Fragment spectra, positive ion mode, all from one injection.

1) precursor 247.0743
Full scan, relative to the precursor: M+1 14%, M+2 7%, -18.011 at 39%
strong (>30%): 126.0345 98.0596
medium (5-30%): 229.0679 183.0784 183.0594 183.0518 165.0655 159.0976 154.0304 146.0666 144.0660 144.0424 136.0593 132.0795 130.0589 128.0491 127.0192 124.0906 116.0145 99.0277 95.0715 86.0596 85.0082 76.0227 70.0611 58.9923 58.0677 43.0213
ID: Precursor loses CH2O2 + H2O to 183.0594. Low-mass fragments fit 128.0491 C9H6N+, 86.0596 C4H8NO+. Tentative formulas, best first: C9H15N2O4S+ 0.42. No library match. Retention 216 s.

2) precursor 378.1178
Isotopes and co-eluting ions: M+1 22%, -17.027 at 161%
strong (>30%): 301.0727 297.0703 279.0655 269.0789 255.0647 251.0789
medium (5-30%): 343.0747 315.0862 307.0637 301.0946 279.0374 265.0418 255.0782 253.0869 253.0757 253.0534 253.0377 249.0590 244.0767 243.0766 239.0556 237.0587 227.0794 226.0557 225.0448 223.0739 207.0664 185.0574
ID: Best ion formula, uncertain: C18H20NO8+. Confidence 0.57. Retention 216 s.

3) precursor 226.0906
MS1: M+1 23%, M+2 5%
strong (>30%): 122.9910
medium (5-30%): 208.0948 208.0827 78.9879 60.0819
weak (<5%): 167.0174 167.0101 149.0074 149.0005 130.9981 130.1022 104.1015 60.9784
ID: Low-mass fragments fit 60.0819 C3H10N+. Tentative formulas, best first: C11H16NO2S+ 0.20. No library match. Retention 211 s.

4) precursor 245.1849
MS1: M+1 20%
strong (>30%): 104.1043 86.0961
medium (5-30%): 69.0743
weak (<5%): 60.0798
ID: Best ion formula, uncertain: C12H25N2O3+. Some main peaks are unassigned, so the spectrum may be mixed. Retention 211 s.

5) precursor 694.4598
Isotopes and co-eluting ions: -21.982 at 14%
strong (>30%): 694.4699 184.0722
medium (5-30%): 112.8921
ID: Probably PS 29:0, C35H68NO10P, as [M+H]+. This scan alone may not settle the call. Confidence 0.85. Retention 214 s.

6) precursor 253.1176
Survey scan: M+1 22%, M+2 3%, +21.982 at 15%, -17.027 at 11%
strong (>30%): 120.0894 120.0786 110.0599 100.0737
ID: [M+H]+ of C12H16N2O4; probably Ser-phe, NC(CO)C(=O)NC(Cc1ccccc1)C(=O)O or a near isomer. This scan alone may not settle the call. Confidence 0.75. Retention 216 s.
Candidates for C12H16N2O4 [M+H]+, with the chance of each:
Ser-phe, NC(CO)C(=O)NC(Cc1ccccc1)C(=O)O, p=0.28
H-Phe-Ser-OH, NC(Cc1ccccc1)C(=O)NC(CO)C(=O)O, p=0.09
none of these, p=0.63

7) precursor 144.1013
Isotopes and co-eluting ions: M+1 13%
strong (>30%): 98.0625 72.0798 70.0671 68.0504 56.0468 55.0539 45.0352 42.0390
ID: Best ion formula, uncertain: C7H14NO2+. Confidence 0.88. Retention 218 s.

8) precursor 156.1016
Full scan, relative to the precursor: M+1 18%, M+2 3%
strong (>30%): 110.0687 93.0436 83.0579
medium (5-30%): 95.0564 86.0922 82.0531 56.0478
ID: Best ion formula, uncertain: C8H14NO2+. The call may need more than this one scan. Some main peaks are unassigned, so the spectrum may be mixed. Retention 214 s.

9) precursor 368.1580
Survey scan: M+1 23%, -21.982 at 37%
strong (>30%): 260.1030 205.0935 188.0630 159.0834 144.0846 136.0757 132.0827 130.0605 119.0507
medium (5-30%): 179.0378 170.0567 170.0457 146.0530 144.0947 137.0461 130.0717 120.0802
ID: [M+H]+ of C20H21N3O4; a weak lead is YW dipeptide, NC(Cc1ccc(O)cc1)C(=O)NC(Cc1c[nH]c2ccccc12)C(=O)O or something close to it. Class: Carboxylic acids and derivatives. This scan alone may not settle the call. Confidence 0.59. Retention 216 s.
Candidates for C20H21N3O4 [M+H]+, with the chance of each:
YW dipeptide, NC(Cc1ccc(O)cc1)C(=O)NC(Cc1c[nH]c2ccccc12)C(=O)O, p=0.59
none of these, p=0.41

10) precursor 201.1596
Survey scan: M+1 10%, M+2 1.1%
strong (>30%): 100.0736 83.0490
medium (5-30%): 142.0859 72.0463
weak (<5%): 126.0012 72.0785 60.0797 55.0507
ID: Best ion formula, uncertain: C10H21N2O2+. The call may need more than this one scan. Some main peaks are unassigned, so the spectrum may be mixed. Retention 217 s.

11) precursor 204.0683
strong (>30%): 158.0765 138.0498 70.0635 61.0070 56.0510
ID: Ion formula C8H14NO3S+; adduct and structure open. This ion alone may not settle the call. Retention 212 s.

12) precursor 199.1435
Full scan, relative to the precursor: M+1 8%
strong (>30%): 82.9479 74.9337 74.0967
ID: Best ion formula, uncertain: C10H19N2O2+. This scan alone may not settle the call. Some main peaks are unassigned, so the spectrum may be mixed. Retention 215 s.

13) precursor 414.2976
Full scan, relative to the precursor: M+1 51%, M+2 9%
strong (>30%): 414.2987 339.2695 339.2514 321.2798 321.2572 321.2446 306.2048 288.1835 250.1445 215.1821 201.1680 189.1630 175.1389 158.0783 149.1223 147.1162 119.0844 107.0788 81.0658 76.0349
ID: Best ion formula, uncertain: C26H40NO3+. Retention 213 s.

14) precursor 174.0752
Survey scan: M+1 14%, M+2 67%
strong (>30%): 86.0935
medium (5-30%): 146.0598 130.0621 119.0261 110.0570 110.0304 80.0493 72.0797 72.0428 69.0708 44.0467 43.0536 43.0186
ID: Best ion formula, uncertain: C7H12NO4+. The call may need more than this one scan. Some main peaks are unassigned, so the spectrum may be mixed. Retention 212 s.

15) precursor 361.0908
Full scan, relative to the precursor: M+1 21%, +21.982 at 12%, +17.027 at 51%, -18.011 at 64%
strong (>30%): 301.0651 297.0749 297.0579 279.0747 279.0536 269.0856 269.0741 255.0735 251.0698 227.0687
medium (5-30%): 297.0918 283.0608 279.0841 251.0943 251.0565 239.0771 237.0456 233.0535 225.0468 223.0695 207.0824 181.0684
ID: Precursor loses CH2O2 + H2O to 297.0749. Best ion formula, uncertain: C18H17O8+. This ion alone may not settle the call. Some main peaks are unassigned, so the spectrum may be mixed. Retention 217 s.

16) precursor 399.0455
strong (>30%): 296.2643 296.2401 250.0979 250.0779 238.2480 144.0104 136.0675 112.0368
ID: Best ion formula, uncertain: C18H16KO8+. This ion alone may not settle the call. The spectrum may be mixed. Retention 216 s.

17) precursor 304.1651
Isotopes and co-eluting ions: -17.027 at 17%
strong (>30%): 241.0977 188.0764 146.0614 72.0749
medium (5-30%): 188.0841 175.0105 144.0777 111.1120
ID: Ion formula C16H22N3O3+; adduct and structure open. This scan alone may not settle the call. Retention 217 s.

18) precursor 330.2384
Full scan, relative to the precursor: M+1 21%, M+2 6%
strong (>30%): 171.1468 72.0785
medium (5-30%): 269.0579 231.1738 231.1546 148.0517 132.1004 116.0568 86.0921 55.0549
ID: Best ion formula, uncertain: C16H32N3O4+. This scan alone may not settle the call. Some main peaks are unassigned, so the spectrum may be mixed. Retention 217 s.

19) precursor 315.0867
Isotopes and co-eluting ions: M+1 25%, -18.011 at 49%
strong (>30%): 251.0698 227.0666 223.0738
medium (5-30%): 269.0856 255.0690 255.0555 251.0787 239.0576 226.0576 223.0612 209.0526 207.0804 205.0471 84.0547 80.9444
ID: Precursor loses CH2O2 + H2O to 251.0698. Best ion formula, uncertain: C17H15O6+. Some main peaks are unassigned, so the spectrum may be mixed. Retention 217 s.

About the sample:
Source: Homo sapiens
Mass spectrometer: ABI Sciex 6600 TripleTOF
Strain: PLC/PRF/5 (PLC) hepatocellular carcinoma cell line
Material: Cultured cells
Genotype: wild type
Sample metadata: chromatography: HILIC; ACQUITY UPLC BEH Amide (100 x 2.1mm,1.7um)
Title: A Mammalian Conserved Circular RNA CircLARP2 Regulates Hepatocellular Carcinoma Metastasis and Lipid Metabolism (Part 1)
